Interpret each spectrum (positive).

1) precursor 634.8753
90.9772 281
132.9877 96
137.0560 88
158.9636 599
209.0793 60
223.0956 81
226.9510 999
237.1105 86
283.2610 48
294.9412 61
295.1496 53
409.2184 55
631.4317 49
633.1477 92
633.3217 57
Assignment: Reads as inorganic or metal-containing ion. Estimated probability 0.80. Elutes at 11.7 min.

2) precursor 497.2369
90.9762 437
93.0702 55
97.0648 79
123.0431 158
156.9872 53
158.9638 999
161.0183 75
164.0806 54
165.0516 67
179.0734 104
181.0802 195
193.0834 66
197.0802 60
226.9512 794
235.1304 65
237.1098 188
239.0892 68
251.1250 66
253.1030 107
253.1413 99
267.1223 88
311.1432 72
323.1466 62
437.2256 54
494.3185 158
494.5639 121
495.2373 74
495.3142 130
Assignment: No annotation. Elutes at 11.7 min.

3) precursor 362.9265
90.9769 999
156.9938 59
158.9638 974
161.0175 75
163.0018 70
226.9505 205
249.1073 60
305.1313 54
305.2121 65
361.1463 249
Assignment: Reads as inorganic or metal-containing ion. Estimated probability 0.80. Elutes at 11.8 min.

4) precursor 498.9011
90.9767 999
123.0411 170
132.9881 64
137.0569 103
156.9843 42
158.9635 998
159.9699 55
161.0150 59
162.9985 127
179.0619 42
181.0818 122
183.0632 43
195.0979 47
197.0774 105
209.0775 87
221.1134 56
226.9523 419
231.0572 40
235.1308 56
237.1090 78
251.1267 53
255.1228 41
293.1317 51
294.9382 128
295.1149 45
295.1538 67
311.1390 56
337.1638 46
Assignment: Reads as salt cluster ion (C7H7O14Na8+). Estimated probability 0.64. Elutes at 11.8 min.

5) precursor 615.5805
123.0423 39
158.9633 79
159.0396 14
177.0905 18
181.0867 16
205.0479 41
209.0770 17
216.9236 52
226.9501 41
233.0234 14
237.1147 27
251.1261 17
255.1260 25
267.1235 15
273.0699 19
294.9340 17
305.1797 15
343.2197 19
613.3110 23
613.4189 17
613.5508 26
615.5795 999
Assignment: Reads as inorganic or metal-containing ion. This scan alone may not settle the call. Estimated probability 0.78. Elutes at 11.8 min.

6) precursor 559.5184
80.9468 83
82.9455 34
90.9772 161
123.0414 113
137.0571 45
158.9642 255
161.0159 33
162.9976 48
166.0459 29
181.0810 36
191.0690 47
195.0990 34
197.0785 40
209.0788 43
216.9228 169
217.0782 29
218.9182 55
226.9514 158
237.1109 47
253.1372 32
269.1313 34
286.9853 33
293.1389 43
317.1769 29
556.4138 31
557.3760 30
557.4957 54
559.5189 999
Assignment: Reads as inorganic or metal-containing ion. This scan alone may not settle the call. Estimated probability 0.78. Elutes at 11.9 min.

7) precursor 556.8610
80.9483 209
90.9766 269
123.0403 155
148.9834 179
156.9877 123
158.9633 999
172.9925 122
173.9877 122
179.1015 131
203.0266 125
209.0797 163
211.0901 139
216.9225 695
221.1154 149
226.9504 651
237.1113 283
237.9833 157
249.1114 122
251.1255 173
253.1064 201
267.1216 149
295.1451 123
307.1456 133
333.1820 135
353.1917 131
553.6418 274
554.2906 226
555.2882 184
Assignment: Reads as inorganic or metal-containing ion. This scan alone may not settle the call. Estimated probability 0.63. Elutes at 11.9 min.

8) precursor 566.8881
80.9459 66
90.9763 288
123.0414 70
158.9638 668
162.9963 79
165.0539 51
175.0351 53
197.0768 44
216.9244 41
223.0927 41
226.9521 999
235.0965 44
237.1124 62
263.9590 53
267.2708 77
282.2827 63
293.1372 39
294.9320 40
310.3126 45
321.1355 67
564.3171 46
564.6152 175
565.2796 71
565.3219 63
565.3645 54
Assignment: Reads as inorganic or metal-containing ion. Estimated probability 0.80. Elutes at 12.0 min.

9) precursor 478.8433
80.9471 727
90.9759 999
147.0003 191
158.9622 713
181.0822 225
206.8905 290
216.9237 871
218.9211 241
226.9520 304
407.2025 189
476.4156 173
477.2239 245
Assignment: Reads as inorganic or metal-containing ion. Estimated probability 0.80. Elutes at 12.1 min.

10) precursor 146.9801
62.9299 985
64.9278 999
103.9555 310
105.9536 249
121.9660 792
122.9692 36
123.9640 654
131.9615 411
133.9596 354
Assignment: Reads as inorganic or metal-containing ion. Estimated probability 0.80. Elutes at 12.1 min.

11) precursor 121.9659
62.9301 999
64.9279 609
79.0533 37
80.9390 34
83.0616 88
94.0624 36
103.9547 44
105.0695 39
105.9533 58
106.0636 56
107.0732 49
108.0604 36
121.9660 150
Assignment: Reads as inorganic or metal-containing ion. Estimated probability 0.80. Elutes at 12.1 min.

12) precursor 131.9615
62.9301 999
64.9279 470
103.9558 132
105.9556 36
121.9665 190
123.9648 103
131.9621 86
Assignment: Reads as inorganic or metal-containing ion. Estimated probability 0.80. Elutes at 12.1 min.

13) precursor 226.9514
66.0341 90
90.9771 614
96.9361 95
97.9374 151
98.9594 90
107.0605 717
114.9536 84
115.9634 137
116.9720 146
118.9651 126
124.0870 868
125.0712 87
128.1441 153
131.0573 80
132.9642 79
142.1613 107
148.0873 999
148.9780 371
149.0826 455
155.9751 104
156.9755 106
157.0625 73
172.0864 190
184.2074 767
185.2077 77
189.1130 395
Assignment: Reads as inorganic or metal-containing ion. This scan alone may not settle the call. Estimated probability 0.78. Elutes at 12.2 min.

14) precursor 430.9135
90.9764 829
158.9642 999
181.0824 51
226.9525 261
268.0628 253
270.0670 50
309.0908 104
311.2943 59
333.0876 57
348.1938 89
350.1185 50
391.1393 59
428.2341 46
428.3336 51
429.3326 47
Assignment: Reads as inorganic or metal-containing ion. Estimated probability 0.80. Elutes at 12.2 min.

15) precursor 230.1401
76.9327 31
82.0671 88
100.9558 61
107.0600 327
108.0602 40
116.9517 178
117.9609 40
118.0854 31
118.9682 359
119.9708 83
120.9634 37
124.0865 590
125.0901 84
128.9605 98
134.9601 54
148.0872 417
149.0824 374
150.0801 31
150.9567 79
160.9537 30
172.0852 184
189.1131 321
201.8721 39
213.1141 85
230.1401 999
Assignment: Tentative composition C12H16N5+. This scan alone may not settle the call. Estimated probability 0.81. Elutes at 12.2 min.
Fragment ions: m/z 230.1401 C12H16N5+ precursor; m/z 213.1141 C12H13N4+; m/z 189.1131 C10H13N4+; m/z 149.0824 C7H9N4+; m/z 148.0872 C8H10N3+; m/z 124.0865 C6H10N3+; m/z 107.0600 C6H7N2+

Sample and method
Acquired on: maXis
Method: C18 positive ESI maXis
Run type: blank
Dataset: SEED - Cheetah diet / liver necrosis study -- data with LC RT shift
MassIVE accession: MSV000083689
